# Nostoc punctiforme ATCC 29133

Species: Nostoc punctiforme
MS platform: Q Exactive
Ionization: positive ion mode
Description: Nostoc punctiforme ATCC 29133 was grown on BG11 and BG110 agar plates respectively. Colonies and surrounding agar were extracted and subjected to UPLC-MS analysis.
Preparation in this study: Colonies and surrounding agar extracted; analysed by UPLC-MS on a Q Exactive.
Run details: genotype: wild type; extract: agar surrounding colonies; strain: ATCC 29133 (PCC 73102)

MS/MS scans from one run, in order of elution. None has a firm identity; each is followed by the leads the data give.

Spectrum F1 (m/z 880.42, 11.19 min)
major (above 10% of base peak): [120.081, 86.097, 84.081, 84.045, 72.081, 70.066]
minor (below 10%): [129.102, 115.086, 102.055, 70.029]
Low-mass fragments fit 120.081 C8H10N+, 86.097 C5H12N+, 84.081 C5H10N+, 72.081 C4H10N+, 70.066 C4H8N+. Often a marker: 120.081 (phenylalanine immonium), 86.097 (leucine or isoleucine immonium), 70.066 (proline immonium); isomers are possible. No formula scored well. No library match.

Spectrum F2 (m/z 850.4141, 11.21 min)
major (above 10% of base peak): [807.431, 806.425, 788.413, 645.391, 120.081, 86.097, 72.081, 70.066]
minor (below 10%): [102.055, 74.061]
Low-mass fragments fit 120.081 C8H10N+, 102.055 C4H8NO2+, 86.097 C5H12N+, 72.081 C4H10N+, 70.066 C4H8N+. Often a marker: 120.081 (phenylalanine immonium), 86.097 (leucine or isoleucine immonium), 70.066 (proline immonium); isomers are possible. No formula scored well. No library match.

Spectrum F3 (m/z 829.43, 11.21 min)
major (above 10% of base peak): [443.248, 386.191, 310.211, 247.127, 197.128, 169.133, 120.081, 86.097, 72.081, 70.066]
Low-mass fragments fit 120.081 C8H10N+, 86.097 C5H12N+, 72.081 C4H10N+, 70.066 C4H8N+. Often a marker: 120.081 (phenylalanine immonium), 86.097 (leucine or isoleucine immonium), 70.066 (proline immonium); isomers are possible. No formula scored well. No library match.

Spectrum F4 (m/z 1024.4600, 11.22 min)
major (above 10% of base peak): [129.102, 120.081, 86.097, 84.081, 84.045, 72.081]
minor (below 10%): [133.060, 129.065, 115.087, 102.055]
Low-mass fragments fit 120.081 C8H10N+, 86.097 C5H12N+, 84.081 C5H10N+, 84.045 C4H6NO+, 72.081 C4H10N+. Often a marker: 120.081 (phenylalanine immonium), 86.097 (leucine or isoleucine immonium); isomers are possible. No formula scored well. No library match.

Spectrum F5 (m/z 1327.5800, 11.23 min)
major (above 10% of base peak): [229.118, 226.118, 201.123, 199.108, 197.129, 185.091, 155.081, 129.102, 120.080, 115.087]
Low-mass fragments fit 120.080 C8H10N+, 115.087 C5H11N2O+. Often a marker: 120.080 (phenylalanine immonium); isomers are possible. No formula scored well. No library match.

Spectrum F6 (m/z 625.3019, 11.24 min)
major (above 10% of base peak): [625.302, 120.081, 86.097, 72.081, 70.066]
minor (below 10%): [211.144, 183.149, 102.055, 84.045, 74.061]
Low-mass fragments fit 120.081 C8H10N+, 102.055 C4H8NO2+, 86.097 C5H12N+, 72.081 C4H10N+, 70.066 C4H8N+. Often a marker: 120.081 (phenylalanine immonium), 86.097 (leucine or isoleucine immonium), 70.066 (proline immonium); isomers are possible. No formula scored well. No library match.

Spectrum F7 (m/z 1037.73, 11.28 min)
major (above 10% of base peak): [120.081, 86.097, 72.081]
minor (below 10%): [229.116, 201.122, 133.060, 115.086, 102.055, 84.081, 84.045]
Low-mass fragments fit 120.081 C8H10N+, 86.097 C5H12N+, 84.081 C5H10N+, 84.045 C4H6NO+, 72.081 C4H10N+. Often a marker: 120.081 (phenylalanine immonium), 86.097 (leucine or isoleucine immonium); isomers are possible. No formula scored well. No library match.

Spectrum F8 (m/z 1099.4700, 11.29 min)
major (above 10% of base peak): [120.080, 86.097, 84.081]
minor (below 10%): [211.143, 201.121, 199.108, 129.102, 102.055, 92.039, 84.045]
Low-mass fragments fit 120.080 C8H10N+, 102.055 C4H8NO2+, 86.097 C5H12N+, 84.081 C5H10N+, 84.045 C4H6NO+. Often a marker: 120.080 (phenylalanine immonium), 86.097 (leucine or isoleucine immonium); isomers are possible. No formula scored well. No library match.

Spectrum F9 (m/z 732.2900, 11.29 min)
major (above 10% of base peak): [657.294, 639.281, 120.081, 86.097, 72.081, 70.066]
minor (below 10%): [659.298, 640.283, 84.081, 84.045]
Low-mass fragments fit 120.081 C8H10N+, 86.097 C5H12N+, 84.081 C5H10N+, 72.081 C4H10N+, 70.066 C4H8N+. Often a marker: 120.081 (phenylalanine immonium), 86.097 (leucine or isoleucine immonium), 70.066 (proline immonium); isomers are possible. No formula scored well. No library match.

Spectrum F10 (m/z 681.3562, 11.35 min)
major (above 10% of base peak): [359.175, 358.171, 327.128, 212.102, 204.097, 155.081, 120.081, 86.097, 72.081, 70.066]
Low-mass fragments fit 120.081 C8H10N+, 86.097 C5H12N+, 72.081 C4H10N+, 70.066 C4H8N+. Often a marker: 120.081 (phenylalanine immonium), 86.097 (leucine or isoleucine immonium), 70.066 (proline immonium); isomers are possible. No formula scored well. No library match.

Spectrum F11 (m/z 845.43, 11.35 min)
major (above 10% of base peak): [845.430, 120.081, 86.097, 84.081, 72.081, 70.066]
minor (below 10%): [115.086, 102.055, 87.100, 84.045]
Low-mass fragments fit 120.081 C8H10N+, 86.097 C5H12N+, 84.081 C5H10N+, 72.081 C4H10N+, 70.066 C4H8N+. Often a marker: 120.081 (phenylalanine immonium), 86.097 (leucine or isoleucine immonium), 70.066 (proline immonium); isomers are possible. No formula scored well. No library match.

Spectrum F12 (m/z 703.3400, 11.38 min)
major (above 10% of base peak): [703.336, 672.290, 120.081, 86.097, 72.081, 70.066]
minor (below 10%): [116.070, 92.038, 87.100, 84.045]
Low-mass fragments fit 120.081 C8H10N+, 116.070 C5H10NO2+, 86.097 C5H12N+, 72.081 C4H10N+, 70.066 C4H8N+. Often a marker: 120.081 (phenylalanine immonium), 86.097 (leucine or isoleucine immonium), 70.066 (proline immonium); isomers are possible. No formula scored well. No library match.

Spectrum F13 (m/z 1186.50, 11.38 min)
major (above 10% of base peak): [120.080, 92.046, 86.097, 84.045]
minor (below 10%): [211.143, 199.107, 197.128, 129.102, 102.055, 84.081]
Low-mass fragments fit 120.080 C8H10N+, 102.055 C4H8NO2+, 86.097 C5H12N+, 84.081 C5H10N+, 84.045 C4H6NO+. Often a marker: 120.080 (phenylalanine immonium), 86.097 (leucine or isoleucine immonium); isomers are possible. No formula scored well. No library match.

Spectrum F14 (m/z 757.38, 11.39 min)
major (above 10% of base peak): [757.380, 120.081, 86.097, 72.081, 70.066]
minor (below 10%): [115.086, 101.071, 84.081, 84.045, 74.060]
Low-mass fragments fit 120.081 C8H10N+, 86.097 C5H12N+, 74.060 C3H8NO+, 72.081 C4H10N+, 70.066 C4H8N+. Often a marker: 120.081 (phenylalanine immonium), 86.097 (leucine or isoleucine immonium), 70.066 (proline immonium); isomers are possible. No formula scored well. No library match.

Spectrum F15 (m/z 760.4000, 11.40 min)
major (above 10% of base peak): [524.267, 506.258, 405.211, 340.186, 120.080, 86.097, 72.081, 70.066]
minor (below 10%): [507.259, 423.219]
Low-mass fragments fit 120.080 C8H10N+, 86.097 C5H12N+, 72.081 C4H10N+, 70.066 C4H8N+. Often a marker: 120.080 (phenylalanine immonium), 86.097 (leucine or isoleucine immonium), 70.066 (proline immonium); isomers are possible. No formula scored well. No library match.

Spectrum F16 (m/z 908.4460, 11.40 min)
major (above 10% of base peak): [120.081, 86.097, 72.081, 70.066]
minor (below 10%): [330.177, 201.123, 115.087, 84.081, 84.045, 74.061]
Low-mass fragments fit 120.081 C8H10N+, 115.087 C5H11N2O+, 86.097 C5H12N+, 72.081 C4H10N+, 70.066 C4H8N+. Often a marker: 120.081 (phenylalanine immonium), 86.097 (leucine or isoleucine immonium), 70.066 (proline immonium); isomers are possible. No formula scored well. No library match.

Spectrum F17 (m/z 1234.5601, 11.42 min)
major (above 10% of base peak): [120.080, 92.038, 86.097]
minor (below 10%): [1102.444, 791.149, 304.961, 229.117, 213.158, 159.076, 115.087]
Low-mass fragments fit 120.080 C8H10N+, 115.087 C5H11N2O+, 86.097 C5H12N+. Often a marker: 120.080 (phenylalanine immonium), 86.097 (leucine or isoleucine immonium); isomers are possible. No formula scored well. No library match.

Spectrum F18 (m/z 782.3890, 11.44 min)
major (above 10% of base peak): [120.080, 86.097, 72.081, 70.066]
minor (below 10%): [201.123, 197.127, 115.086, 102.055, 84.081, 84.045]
Low-mass fragments fit 120.080 C8H10N+, 102.055 C4H8NO2+, 86.097 C5H12N+, 72.081 C4H10N+, 70.066 C4H8N+. Often a marker: 120.080 (phenylalanine immonium), 86.097 (leucine or isoleucine immonium), 70.066 (proline immonium); isomers are possible. No formula scored well. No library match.

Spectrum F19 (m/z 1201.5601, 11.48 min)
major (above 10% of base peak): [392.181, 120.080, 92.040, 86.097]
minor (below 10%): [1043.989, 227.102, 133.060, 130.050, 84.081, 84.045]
Low-mass fragments fit 130.050 C5H8NO3+, 120.080 C8H10N+, 86.097 C5H12N+, 84.081 C5H10N+, 84.045 C4H6NO+. Often a marker: 120.080 (phenylalanine immonium), 86.097 (leucine or isoleucine immonium); isomers are possible. No formula scored well. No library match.

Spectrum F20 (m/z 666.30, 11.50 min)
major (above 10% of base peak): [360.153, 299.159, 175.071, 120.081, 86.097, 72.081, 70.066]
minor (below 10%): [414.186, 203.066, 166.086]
Low-mass fragments fit 120.081 C8H10N+, 86.097 C5H12N+, 72.081 C4H10N+, 70.066 C4H8N+. Often a marker: 120.081 (phenylalanine immonium), 86.097 (leucine or isoleucine immonium), 70.066 (proline immonium); isomers are possible. No formula scored well. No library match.

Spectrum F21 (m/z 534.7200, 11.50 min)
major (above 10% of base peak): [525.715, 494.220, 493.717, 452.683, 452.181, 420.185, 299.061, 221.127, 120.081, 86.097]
Low-mass fragments fit 120.081 C8H10N+, 86.097 C5H12N+. Often a marker: 120.081 (phenylalanine immonium); isomers are possible. No formula scored well. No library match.

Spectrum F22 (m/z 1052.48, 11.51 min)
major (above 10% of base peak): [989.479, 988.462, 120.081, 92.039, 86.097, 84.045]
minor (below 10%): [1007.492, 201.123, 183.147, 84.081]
Low-mass fragments fit 120.081 C8H10N+, 86.097 C5H12N+, 84.081 C5H10N+, 84.045 C4H6NO+. Often a marker: 120.081 (phenylalanine immonium), 86.097 (leucine or isoleucine immonium); isomers are possible. No formula scored well. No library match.

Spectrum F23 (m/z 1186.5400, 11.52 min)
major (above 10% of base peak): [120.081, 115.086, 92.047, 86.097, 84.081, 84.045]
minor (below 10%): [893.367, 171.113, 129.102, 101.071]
Low-mass fragments fit 120.081 C8H10N+, 115.086 C5H11N2O+, 86.097 C5H12N+, 84.081 C5H10N+, 84.045 C4H6NO+. Often a marker: 120.081 (phenylalanine immonium), 86.097 (leucine or isoleucine immonium), 84.081 (lysine or pipecolate immonium); isomers are possible. No formula scored well. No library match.

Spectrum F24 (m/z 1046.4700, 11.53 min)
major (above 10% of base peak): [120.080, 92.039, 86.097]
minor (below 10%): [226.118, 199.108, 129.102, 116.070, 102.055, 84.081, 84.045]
Low-mass fragments fit 120.080 C8H10N+, 102.055 C4H8NO2+, 86.097 C5H12N+, 84.045 C4H6NO+. Often a marker: 120.080 (phenylalanine immonium), 86.097 (leucine or isoleucine immonium); isomers are possible. No formula scored well. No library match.

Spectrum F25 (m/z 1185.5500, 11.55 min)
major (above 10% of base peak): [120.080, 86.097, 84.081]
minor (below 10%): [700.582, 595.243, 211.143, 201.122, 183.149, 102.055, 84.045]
Low-mass fragments fit 102.055 C4H8NO2+, 86.097 C5H12N+, 84.081 C5H10N+, 84.045 C4H6NO+. Often a marker: 86.097 (leucine or isoleucine immonium); isomers are possible. No formula scored well. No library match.

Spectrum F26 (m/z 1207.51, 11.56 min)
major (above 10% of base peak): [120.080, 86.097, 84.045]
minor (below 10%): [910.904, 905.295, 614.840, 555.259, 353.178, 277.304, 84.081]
Low-mass fragments fit 86.097 C5H12N+, 84.081 C5H10N+, 84.045 C4H6NO+. Often a marker: 86.097 (leucine or isoleucine immonium); isomers are possible. No formula scored well. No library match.

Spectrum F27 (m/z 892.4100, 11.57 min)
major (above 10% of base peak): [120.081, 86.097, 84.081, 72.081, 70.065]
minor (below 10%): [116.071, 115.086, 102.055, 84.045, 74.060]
Low-mass fragments fit 120.081 C8H10N+, 86.097 C5H12N+, 84.081 C5H10N+, 72.081 C4H10N+, 70.065 C4H8N+. Often a marker: 120.081 (phenylalanine immonium), 86.097 (leucine or isoleucine immonium), 70.065 (proline immonium); isomers are possible. No formula scored well. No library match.

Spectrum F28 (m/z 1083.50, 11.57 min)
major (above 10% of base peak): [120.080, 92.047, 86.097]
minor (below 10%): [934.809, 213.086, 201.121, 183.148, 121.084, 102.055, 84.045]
Low-mass fragments fit 120.080 C8H10N+, 102.055 C4H8NO2+, 86.097 C5H12N+, 84.045 C4H6NO+. Often a marker: 120.080 (phenylalanine immonium), 86.097 (leucine or isoleucine immonium); isomers are possible. No formula scored well. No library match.

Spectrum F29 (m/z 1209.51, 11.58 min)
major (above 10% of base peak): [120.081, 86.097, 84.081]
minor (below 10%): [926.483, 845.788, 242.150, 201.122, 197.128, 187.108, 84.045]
Low-mass fragments fit 120.081 C8H10N+, 86.097 C5H12N+, 84.081 C5H10N+, 84.045 C4H6NO+. Often a marker: 120.081 (phenylalanine immonium), 86.097 (leucine or isoleucine immonium), 84.081 (lysine or pipecolate immonium); isomers are possible. No formula scored well. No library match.

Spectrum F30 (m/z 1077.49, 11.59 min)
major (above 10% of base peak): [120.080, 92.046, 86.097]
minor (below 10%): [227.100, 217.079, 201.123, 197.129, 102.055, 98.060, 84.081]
Low-mass fragments fit 120.080 C8H10N+, 102.055 C4H8NO2+, 86.097 C5H12N+. Often a marker: 120.080 (phenylalanine immonium), 86.097 (leucine or isoleucine immonium); isomers are possible. No formula scored well. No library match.

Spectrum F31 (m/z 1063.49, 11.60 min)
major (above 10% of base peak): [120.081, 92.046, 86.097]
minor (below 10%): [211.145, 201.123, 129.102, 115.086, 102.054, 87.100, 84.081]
Low-mass fragments fit 120.081 C8H10N+, 86.097 C5H12N+, 84.081 C5H10N+. Often a marker: 120.081 (phenylalanine immonium), 86.097 (leucine or isoleucine immonium); isomers are possible. No formula scored well. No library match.

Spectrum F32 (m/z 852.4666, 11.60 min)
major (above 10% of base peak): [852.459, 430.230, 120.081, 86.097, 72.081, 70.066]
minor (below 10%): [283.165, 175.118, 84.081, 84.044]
Low-mass fragments fit 120.081 C8H10N+, 86.097 C5H12N+, 84.081 C5H10N+, 72.081 C4H10N+, 70.066 C4H8N+. Often a marker: 120.081 (phenylalanine immonium), 86.097 (leucine or isoleucine immonium), 70.066 (proline immonium); isomers are possible. No formula scored well. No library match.

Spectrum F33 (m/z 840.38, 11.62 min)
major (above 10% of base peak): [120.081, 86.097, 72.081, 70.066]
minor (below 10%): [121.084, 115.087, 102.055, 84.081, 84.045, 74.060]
Low-mass fragments fit 120.081 C8H10N+, 102.055 C4H8NO2+, 86.097 C5H12N+, 72.081 C4H10N+, 70.066 C4H8N+. Often a marker: 120.081 (phenylalanine immonium), 86.097 (leucine or isoleucine immonium), 70.066 (proline immonium); isomers are possible. No formula scored well. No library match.

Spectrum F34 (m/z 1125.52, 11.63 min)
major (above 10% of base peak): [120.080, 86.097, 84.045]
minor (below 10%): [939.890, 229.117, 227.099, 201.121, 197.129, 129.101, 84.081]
Low-mass fragments fit 86.097 C5H12N+, 84.081 C5H10N+, 84.045 C4H6NO+. Often a marker: 86.097 (leucine or isoleucine immonium); isomers are possible. No formula scored well. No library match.
